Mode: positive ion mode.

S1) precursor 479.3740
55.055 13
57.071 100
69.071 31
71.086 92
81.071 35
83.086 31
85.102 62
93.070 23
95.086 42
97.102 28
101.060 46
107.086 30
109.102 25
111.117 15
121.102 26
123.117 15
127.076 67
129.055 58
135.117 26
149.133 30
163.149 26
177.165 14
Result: Low-mass fragments fit 163.149 C12H19+, 149.133 C11H17+, 129.055 C6H9O3+, 127.076 C7H11O2+, 111.117 C8H15+, 109.102 C8H13+, 107.086 C8H11+, 95.086 C7H11+. Eluted at 8.5 min.

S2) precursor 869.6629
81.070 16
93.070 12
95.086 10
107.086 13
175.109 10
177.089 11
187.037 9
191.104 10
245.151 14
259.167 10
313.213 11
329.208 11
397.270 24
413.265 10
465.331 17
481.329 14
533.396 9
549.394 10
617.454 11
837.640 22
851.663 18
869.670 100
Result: Low-mass fragments fit 107.086 C8H11+, 95.086 C7H11+, 93.070 C7H9+. Eluted at 8.6 min.

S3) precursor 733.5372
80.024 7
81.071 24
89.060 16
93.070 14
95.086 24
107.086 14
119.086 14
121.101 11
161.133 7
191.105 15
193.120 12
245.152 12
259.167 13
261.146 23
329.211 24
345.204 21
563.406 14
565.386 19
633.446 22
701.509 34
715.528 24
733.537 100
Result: Low-mass fragments fit 119.086 C9H11+, 107.086 C8H11+, 95.086 C7H11+, 93.070 C7H9+, 89.060 C4H9O2+. Possible markers: 89.060 (polyethylene glycol unit). Eluted at 8.5 min.

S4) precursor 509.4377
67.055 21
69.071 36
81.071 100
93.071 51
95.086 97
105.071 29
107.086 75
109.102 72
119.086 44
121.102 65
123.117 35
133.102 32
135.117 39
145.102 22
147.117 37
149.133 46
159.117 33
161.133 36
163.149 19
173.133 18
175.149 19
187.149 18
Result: Ion formula probably C31H58NO4+. What was isolated is the M+1 isotope of that ion. (p = 0.54). Eluted at 8.5 min.

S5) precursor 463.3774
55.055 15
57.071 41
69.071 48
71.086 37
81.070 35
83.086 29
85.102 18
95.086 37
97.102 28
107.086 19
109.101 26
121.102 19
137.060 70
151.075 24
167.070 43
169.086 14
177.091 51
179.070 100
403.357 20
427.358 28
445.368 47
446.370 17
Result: Low-mass fragments fit 151.075 C9H11O2+, 109.101 C8H13+, 107.086 C8H11+, 97.102 C7H13+, 95.086 C7H11+, 85.102 C6H13+, 83.086 C6H11+, 81.070 C6H9+. Eluted at 8.6 min.

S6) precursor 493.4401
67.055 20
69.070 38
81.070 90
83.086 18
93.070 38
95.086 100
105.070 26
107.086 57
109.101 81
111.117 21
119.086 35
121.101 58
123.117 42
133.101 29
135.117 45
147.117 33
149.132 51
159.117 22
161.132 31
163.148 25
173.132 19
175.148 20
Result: Low-mass fragments fit 173.132 C13H17+, 163.148 C12H19+, 149.132 C11H17+, 119.086 C9H11+, 111.117 C8H15+, 109.101 C8H13+, 107.086 C8H11+, 105.070 C8H9+, 95.086 C7H11+, 93.070 C7H9+, 83.086 C6H11+, 81.070 C6H9+, 69.070 C5H9+. Eluted at 8.6 min.

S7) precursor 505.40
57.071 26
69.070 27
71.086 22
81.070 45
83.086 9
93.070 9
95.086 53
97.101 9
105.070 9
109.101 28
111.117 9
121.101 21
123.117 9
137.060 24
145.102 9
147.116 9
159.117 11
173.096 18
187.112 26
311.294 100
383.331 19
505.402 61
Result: Low-mass fragments fit 111.117 C8H15+, 109.101 C8H13+, 105.070 C8H9+, 97.101 C7H13+, 95.086 C7H11+, 93.070 C7H9+, 83.086 C6H11+, 81.070 C6H9+, 69.070 C5H9+. Eluted at 8.5 min.

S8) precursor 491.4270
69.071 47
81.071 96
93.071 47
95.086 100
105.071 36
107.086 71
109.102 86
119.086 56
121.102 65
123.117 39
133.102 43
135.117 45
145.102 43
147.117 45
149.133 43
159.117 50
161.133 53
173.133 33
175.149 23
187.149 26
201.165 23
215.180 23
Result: Low-mass fragments fit 173.133 C13H17+, 119.086 C9H11+. Eluted at 8.5 min.

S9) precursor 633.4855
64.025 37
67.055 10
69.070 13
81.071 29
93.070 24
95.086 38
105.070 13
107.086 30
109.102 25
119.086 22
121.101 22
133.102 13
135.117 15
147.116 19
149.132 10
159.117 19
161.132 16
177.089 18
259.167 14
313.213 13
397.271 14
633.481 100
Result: Low-mass fragments fit 149.132 C11H17+, 119.086 C9H11+, 109.102 C8H13+, 107.086 C8H11+, 105.070 C8H9+, 95.086 C7H11+, 93.070 C7H9+, 69.070 C5H9+. Eluted at 8.6 min.

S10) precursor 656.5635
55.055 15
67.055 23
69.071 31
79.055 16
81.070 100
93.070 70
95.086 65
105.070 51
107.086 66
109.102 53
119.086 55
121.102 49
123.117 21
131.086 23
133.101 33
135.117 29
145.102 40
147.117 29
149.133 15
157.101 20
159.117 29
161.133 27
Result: Low-mass fragments fit 157.101 C12H13+, 149.133 C11H17+, 131.086 C10H11+, 119.086 C9H11+, 109.102 C8H13+, 107.086 C8H11+, 105.070 C8H9+, 95.086 C7H11+, 93.070 C7H9+, 79.055 C6H7+. Eluted at 8.5 min.

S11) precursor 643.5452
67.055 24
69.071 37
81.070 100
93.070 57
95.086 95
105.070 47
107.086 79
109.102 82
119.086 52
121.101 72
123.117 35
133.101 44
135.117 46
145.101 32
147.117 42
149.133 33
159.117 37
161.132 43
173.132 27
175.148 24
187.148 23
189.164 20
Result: Low-mass fragments fit 173.132 C13H17+, 149.133 C11H17+, 119.086 C9H11+, 109.102 C8H13+, 107.086 C8H11+, 105.070 C8H9+, 95.086 C7H11+, 93.070 C7H9+, 81.070 C6H9+. Eluted at 8.6 min.

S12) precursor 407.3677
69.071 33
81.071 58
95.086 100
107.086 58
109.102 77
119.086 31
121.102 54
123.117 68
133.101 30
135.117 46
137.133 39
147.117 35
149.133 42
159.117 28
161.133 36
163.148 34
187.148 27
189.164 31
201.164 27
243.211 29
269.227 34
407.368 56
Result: Low-mass fragments fit 163.148 C12H19+, 149.133 C11H17+, 137.133 C10H17+, 119.086 C9H11+, 109.102 C8H13+, 107.086 C8H11+, 95.086 C7H11+. Eluted at 8.5 min.

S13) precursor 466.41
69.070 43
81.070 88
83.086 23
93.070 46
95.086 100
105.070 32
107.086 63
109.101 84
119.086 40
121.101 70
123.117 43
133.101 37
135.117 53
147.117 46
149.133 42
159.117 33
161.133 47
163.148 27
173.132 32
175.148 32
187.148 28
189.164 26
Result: Low-mass fragments fit 173.132 C13H17+, 163.148 C12H19+, 149.133 C11H17+, 119.086 C9H11+, 109.101 C8H13+, 107.086 C8H11+, 105.070 C8H9+, 95.086 C7H11+, 93.070 C7H9+, 83.086 C6H11+, 81.070 C6H9+. Eluted at 8.5 min.

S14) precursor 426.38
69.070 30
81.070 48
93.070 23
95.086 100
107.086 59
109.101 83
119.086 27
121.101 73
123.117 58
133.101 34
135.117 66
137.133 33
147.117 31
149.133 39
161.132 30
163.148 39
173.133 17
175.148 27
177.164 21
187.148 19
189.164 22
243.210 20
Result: Low-mass fragments fit 173.133 C13H17+, 163.148 C12H19+, 149.133 C11H17+, 137.133 C10H17+, 119.086 C9H11+, 109.101 C8H13+, 107.086 C8H11+, 95.086 C7H11+, 93.070 C7H9+, 81.070 C6H9+. Eluted at 8.5 min.

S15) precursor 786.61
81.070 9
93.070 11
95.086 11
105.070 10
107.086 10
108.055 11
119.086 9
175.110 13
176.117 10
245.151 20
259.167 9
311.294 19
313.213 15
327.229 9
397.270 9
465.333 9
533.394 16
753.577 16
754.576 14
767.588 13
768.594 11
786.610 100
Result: Low-mass fragments fit 119.086 C9H11+, 107.086 C8H11+, 105.070 C8H9+, 95.086 C7H11+, 93.070 C7H9+, 81.070 C6H9+. Eluted at 8.6 min.

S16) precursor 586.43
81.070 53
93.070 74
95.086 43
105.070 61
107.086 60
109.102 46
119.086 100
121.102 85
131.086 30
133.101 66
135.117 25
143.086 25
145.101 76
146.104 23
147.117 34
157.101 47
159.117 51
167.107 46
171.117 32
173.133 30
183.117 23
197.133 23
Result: Low-mass fragments fit 173.133 C13H17+, 171.117 C13H15+, 167.107 C10H15O2+, 157.101 C12H13+, 143.086 C11H11+, 131.086 C10H11+, 119.086 C9H11+, 109.102 C8H13+, 107.086 C8H11+, 105.070 C8H9+, 95.086 C7H11+, 93.070 C7H9+. Eluted at 8.5 min.

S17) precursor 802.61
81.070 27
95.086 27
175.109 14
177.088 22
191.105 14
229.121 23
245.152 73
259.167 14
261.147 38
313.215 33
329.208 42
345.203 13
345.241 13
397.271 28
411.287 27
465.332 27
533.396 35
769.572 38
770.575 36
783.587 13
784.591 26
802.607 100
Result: Unassigned. Eluted at 8.6 min.

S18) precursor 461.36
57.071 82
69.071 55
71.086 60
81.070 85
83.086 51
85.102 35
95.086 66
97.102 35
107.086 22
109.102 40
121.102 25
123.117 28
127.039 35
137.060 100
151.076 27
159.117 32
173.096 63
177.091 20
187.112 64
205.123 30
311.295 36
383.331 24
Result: Low-mass fragments fit 151.076 C9H11O2+, 137.060 C8H9O2+, 127.039 C6H7O3+, 109.102 C8H13+, 107.086 C8H11+, 97.102 C7H13+, 95.086 C7H11+, 83.086 C6H11+, 81.070 C6H9+. Eluted at 8.6 min.

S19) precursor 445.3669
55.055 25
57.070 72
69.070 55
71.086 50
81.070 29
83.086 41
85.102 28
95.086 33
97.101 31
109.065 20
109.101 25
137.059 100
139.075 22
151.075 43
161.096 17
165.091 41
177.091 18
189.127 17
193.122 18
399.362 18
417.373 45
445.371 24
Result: Low-mass fragments fit 161.096 C11H13O+, 109.101 C8H13+, 109.065 C7H9O+, 97.101 C7H13+, 95.086 C7H11+, 85.102 C6H13+, 83.086 C6H11+, 81.070 C6H9+, 71.086 C5H11+, 69.070 C5H9+. Eluted at 8.6 min.

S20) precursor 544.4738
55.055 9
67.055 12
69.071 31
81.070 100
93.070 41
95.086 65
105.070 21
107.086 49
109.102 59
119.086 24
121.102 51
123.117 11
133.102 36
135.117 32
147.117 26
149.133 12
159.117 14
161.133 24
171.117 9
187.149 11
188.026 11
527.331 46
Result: Low-mass fragments fit 171.117 C13H15+, 149.133 C11H17+, 119.086 C9H11+, 109.102 C8H13+, 107.086 C8H11+, 105.070 C8H9+, 93.070 C7H9+. Eluted at 8.5 min.

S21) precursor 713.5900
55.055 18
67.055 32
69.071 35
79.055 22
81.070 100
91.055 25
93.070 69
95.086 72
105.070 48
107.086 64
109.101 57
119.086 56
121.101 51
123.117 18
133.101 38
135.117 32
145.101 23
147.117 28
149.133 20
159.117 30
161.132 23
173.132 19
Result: Low-mass fragments fit 173.132 C13H17+, 149.133 C11H17+, 119.086 C9H11+, 109.101 C8H13+, 107.086 C8H11+, 105.070 C8H9+, 95.086 C7H11+, 93.070 C7H9+, 91.055 C7H7+, 81.070 C6H9+. Possible markers: 91.055 (benzyl or tropylium). Eluted at 8.6 min.

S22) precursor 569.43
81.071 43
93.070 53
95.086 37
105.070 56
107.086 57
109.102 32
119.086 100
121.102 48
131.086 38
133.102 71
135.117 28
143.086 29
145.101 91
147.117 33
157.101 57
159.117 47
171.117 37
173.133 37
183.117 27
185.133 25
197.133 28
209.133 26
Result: Low-mass fragments fit 173.133 C13H17+, 171.117 C13H15+, 157.101 C12H13+, 143.086 C11H11+, 131.086 C10H11+, 119.086 C9H11+, 109.102 C8H13+, 107.086 C8H11+, 105.070 C8H9+, 95.086 C7H11+. Eluted at 8.5 min.

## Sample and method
Species: Euphorbiaceae
Mass spectrometer: Q-Exactive Plus
Preparation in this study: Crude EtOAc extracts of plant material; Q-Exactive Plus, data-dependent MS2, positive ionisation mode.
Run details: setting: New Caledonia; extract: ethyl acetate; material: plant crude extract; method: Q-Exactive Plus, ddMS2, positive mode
Dataset: New Caledonian Euphorbiaceae part1
MassIVE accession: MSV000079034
